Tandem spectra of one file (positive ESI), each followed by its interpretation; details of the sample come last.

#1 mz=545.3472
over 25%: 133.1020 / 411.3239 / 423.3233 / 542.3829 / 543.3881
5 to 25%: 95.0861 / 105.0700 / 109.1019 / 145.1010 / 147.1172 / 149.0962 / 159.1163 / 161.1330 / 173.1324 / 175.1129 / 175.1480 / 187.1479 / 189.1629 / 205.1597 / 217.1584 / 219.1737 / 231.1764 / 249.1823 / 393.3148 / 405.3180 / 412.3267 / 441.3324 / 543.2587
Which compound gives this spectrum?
Small ions: 173.1324 C13H17+, 161.1330 C12H17+, 147.1172 C11H15+, 133.1020 C10H13+, 109.1019 C8H13+, 105.0700 C8H9+, 95.0861 C7H11+. Eluted at 6.1 min.

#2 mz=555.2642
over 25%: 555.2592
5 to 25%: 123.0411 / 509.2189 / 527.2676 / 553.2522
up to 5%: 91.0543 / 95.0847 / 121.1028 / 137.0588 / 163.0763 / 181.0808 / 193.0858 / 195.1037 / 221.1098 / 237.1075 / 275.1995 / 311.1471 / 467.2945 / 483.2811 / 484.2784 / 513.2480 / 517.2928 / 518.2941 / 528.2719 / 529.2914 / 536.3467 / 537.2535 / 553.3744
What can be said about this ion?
Mass differences fit H2O to 537.2535. Small ions: 91.0543 C7H7+. Eluted at 6.1 min.

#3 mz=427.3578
over 25%: 95.0860 [C7H11+] / 107.0867 [C8H11+] / 109.1014 [C8H13+] / 119.0868 [C9H11+] / 121.1019 [C9H13+] / 131.0862 [C10H11+] / 133.1013 [C10H13+] / 135.1182 [C10H15+] / 145.1028 / 147.1175 [C11H15+] / 149.1329 [C11H17+] / 159.1174 [C12H15+] / 161.1326 [C12H17+] / 163.1487 [C12H19+] / 173.1333 [C13H17+] / 175.1492 [C13H19+] / 177.1640 [C13H21+] / 187.1496 [C14H19+] / 189.1627 / 191.1810 [C14H23+] / 201.1657 / 215.1802 [C16H23+] / 219.1747 [C15H23O+] / 409.3470 [C29H45O+ (loss of H2O)] / 427.3540 [C29H47O2+ precursor]
5 to 25%: 105.0707 [C8H9+] / 162.1360 / 220.1757
Which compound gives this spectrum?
Ion formula C29H47O2+; adduct and structure open. Class: Prenol lipids. Eluted at 6.1 min.

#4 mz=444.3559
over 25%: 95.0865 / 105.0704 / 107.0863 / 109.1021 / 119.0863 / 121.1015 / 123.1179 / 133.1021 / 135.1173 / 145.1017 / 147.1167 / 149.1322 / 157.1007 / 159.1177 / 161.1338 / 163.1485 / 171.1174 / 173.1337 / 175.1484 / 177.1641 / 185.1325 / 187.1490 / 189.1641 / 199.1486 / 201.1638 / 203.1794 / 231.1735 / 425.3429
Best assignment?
Ion formula C29H47O3+; adduct and structure open. The selected precursor is its M+1 isotope peak. Eluted at 6.6 min.

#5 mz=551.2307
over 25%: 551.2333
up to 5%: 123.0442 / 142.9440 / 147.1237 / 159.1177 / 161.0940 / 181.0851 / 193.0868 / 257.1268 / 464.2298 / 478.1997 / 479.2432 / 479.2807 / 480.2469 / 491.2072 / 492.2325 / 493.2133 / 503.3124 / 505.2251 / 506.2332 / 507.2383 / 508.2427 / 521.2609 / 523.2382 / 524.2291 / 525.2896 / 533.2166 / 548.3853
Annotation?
Tentative composition C32H31N4O5+. Eluted at 6.8 min.

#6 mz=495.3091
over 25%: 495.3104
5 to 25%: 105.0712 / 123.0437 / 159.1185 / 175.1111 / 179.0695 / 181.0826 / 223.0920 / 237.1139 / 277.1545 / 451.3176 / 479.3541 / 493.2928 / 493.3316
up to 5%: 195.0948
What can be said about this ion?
Ion formula C29H44NaO5+; adduct and structure open. This ion alone may not settle the call. Eluted at 6.8 min.

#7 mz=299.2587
over 25%: 81.0704 [C6H9+] / 95.0862 [C7H11+] / 109.1016 [C8H13+ (loss of C10H22O3)] / 123.1166 [C9H15+ (loss of C9H20O3)]
5 to 25%: 67.0547 [C5H7+] / 69.0715 / 83.0843 / 91.0520 / 93.0695 [C7H9+] / 97.0648 [C6H9O+] / 97.1027 / 99.0814 [C6H11O+] / 107.0873 / 109.0645 [C7H9O+ (loss of C11H26O2)] / 111.1159 / 119.0841 / 121.1014 [C9H13+ (loss of C9H22O3)] / 124.1205 / 133.1042 / 135.1157 / 147.1199 / 149.1337 [C11H17+ (loss of C7H18O3)] / 151.1512 / 161.1345 / 165.1655 / 193.1200 / 235.2428 [C17H31+ (loss of CH2O2 + H2O)] / 245.2253
Annotation?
[M+H]+ of C18H34O3; best candidate, uncertain: 10-Oxooctadecanoic acid, CCCCCCCCC(=O)CCCCCCCCC(=O)O. Class: Fatty Acyls. Eluted at 7.1 min.
Candidates for C18H34O3 [M+H]+, with the chance of each: 10-Oxooctadecanoic acid, CCCCCCCCC(=O)CCCCCCCCC(=O)O 61%; none of these 39%

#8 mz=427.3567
over 25%: 81.0698 [C6H9+] / 95.0858 [C7H11+] / 107.0862 [C8H11+] / 109.1008 [C8H13+] / 119.0867 [C9H11+] / 121.1015 [C9H13+] / 133.1014 [C10H13+] / 135.1169 [C10H15+] / 145.1013 [C11H13+] / 147.1187 / 149.1310 / 159.1176 [C12H15+] / 161.1341 / 163.1491 [C12H19+] / 173.1319 / 175.1476 / 177.1626 / 185.1327 [C14H17+] / 187.1501 / 189.1652 [C14H21+] / 191.1798 [C14H23+] / 199.1495 [C15H19+] / 201.1642 [C15H21+] / 203.1802 [C15H23+] / 237.1130 / 409.3470 [C29H45O+ (loss of H2O)]
5 to 25%: 131.0855 [C10H11+] / 219.1750 [C15H23O+]
Which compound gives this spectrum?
Ion formula C29H47O2+; adduct and structure open. Eluted at 7.2 min.

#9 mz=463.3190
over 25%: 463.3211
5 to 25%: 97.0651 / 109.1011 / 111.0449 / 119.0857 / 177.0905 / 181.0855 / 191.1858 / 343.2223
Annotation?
Tentative composition C29H44NaO3+. This ion alone may not settle the call. Eluted at 7.3 min.

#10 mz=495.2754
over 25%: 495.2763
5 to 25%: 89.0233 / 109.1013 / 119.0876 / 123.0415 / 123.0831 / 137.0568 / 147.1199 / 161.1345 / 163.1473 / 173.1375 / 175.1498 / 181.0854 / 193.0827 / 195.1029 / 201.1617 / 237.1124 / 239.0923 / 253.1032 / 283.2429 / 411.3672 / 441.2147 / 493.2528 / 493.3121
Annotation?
Tentative composition C30H39O6+. Eluted at 8.0 min.

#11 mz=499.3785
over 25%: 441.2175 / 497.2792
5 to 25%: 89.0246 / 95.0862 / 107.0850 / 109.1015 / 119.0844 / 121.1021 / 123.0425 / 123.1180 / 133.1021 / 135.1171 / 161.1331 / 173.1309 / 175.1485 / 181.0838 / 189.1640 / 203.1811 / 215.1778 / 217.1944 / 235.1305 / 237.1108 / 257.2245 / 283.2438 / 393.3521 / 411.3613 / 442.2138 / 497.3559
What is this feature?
Small ions: 161.1331 C12H17+, 135.1171 C10H15+, 133.1021 C10H13+, 123.1180 C9H15+, 121.1021 C9H13+, 109.1015 C8H13+, 95.0862 C7H11+. Eluted at 8.0 min.

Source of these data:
Source: Ceratotherium simum simum
Mass spectrometer: maXis
Preparation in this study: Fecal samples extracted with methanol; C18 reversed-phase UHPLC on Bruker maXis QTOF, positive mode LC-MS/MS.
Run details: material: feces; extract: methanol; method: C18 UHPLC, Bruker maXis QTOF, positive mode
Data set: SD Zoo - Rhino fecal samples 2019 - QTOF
